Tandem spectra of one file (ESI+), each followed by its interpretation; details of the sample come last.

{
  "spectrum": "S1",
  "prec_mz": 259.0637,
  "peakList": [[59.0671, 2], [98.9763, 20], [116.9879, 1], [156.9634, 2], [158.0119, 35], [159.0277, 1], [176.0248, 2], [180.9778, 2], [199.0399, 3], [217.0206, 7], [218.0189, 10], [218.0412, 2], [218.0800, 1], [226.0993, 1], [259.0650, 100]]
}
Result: Probably not a sample metabolite as such: iron adduct ion, FeC13H17NO+. tR 8.8 min.

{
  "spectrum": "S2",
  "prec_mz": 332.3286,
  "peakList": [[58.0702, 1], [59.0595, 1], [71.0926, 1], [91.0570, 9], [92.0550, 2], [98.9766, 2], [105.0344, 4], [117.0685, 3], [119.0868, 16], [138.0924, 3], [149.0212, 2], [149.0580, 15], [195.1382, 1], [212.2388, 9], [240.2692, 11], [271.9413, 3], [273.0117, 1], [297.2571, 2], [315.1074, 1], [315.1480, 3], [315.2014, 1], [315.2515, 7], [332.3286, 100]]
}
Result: By mass alone: 119.0868 C9H11+. tR 8.8 min.

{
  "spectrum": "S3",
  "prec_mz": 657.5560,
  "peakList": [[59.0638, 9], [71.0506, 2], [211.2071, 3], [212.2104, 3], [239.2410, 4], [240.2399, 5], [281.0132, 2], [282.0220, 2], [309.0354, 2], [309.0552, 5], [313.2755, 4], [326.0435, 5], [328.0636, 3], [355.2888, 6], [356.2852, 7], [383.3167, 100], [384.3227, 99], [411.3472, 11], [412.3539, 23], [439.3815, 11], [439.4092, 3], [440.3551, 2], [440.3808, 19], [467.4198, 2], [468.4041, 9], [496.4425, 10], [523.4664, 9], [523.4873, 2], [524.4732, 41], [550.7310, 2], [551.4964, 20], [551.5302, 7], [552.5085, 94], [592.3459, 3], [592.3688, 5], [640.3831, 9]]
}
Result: Composition C41H78KO3+; not identified further. This ion alone may not settle the call. tR 8.8 min.

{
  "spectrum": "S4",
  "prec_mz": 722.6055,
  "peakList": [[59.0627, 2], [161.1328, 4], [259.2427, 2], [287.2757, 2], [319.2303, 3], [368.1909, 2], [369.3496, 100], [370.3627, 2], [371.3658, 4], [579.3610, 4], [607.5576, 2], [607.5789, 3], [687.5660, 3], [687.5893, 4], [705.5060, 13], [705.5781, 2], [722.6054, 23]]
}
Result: Probably CE 20:4;O2, C47H76O4, as [M+NH4]+. tR 8.8 min.
Assigned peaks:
- 722.6054 C47H80NO4+ precursor
- 371.3658 C27H47+
- 369.3496 C27H45+
- 161.1328 C12H17+

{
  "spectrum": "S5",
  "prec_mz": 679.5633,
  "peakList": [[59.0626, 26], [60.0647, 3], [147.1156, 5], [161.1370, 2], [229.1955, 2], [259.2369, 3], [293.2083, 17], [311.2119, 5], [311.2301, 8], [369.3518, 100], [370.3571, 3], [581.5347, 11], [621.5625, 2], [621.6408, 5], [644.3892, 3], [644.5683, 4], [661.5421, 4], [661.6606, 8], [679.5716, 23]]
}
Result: Ion formula probably C45H75O4+. This ion alone may not settle the call. tR 8.9 min.
Assigned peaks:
- 679.5716 C45H75O4+ precursor
- 369.3518 C27H45+

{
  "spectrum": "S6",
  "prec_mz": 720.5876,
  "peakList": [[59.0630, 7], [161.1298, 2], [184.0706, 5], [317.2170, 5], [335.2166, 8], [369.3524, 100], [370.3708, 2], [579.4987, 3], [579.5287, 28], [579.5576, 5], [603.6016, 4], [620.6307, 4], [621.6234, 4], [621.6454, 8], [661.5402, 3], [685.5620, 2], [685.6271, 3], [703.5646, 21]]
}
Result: Ion formula probably C45H79NNaO4+. This ion alone may not settle the call. tR 8.9 min.
Assigned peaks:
- 703.5646 C45H76NaO4+
- 369.3524 C27H45+

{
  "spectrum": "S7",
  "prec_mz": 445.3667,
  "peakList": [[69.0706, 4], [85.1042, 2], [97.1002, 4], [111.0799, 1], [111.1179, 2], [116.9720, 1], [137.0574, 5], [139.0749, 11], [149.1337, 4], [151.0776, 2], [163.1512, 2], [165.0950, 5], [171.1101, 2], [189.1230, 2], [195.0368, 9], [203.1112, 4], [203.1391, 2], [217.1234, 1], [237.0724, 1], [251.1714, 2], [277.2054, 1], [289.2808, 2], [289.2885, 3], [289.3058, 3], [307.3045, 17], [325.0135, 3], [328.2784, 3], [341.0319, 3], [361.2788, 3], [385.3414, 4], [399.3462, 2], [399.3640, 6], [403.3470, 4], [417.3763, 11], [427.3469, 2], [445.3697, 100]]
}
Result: Composition C29H49O3+; not identified further. This scan alone may not settle the call. tR 8.9 min.

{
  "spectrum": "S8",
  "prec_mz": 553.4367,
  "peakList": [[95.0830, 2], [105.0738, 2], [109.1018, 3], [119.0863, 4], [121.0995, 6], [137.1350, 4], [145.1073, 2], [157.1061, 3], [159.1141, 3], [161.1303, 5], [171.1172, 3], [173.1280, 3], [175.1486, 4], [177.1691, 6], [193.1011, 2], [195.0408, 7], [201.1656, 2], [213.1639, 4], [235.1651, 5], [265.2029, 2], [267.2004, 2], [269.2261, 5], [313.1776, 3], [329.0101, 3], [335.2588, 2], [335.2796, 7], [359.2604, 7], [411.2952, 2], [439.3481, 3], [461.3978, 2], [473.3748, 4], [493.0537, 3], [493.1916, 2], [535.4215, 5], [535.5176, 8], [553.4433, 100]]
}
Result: Ion formula probably C40H57O+. This scan alone may not settle the call. tR 8.9 min.

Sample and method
Species: Homo sapiens
Material: blood plasma
Method: QTOF positive mode
Treatment: electroconvulsive therapy
Clinical group: treatment-resistant depression
Time: baseline before first ECT
Project: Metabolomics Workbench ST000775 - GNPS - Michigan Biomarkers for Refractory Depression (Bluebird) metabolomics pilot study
